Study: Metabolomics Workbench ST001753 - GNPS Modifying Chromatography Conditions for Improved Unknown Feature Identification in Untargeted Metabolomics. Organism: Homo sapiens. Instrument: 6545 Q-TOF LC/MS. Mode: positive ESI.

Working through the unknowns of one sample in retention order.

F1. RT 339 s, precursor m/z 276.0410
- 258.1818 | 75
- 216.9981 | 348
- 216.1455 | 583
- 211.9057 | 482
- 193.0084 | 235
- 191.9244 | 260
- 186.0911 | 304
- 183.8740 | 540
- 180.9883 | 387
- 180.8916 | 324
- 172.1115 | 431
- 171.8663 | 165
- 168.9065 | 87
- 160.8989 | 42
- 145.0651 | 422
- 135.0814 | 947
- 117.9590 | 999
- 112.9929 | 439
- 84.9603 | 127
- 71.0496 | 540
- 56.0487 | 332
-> Composition C10H11N3NaO3S+; not identified further. Another ion of the same compound would help confirm this.

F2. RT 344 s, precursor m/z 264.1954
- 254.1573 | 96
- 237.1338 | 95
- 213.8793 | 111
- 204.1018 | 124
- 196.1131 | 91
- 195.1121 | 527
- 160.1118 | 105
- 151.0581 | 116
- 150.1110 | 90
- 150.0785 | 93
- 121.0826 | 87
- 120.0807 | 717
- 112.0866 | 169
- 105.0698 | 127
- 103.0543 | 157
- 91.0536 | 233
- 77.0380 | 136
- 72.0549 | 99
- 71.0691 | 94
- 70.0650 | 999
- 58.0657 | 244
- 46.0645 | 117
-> Ion C16H26NO2+, likely [M+H]+ of C16H25NO2; structure open. Estimated probability 0.89.
Fragment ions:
  160.1118: C11H14N+ (C5H12O2 lost)
  120.0807: C8H10N+ (C8H16O2 lost)
  105.0698: C8H9+ (C8H17NO2 lost)
  103.0543: C8H7+ (C8H19NO2 lost)
  91.0536: C7H7+ (C9H19NO2 lost)
  77.0380: C6H5+ (C10H21NO2 lost)
  70.0650: C4H8N+ (C12H18O2 lost)
  58.0657: C3H8N+
  46.0645: C2H8N+

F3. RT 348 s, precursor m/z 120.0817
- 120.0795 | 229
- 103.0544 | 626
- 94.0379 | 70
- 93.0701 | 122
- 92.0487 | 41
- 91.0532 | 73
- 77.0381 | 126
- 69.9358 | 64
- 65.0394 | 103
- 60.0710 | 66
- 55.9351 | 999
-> Losses from the precursor: NH3 to 103.0544, HCN to 93.0701. Small ions: 103.0544 C8H7+, 93.0701 C7H9+, 77.0381 C6H5+.
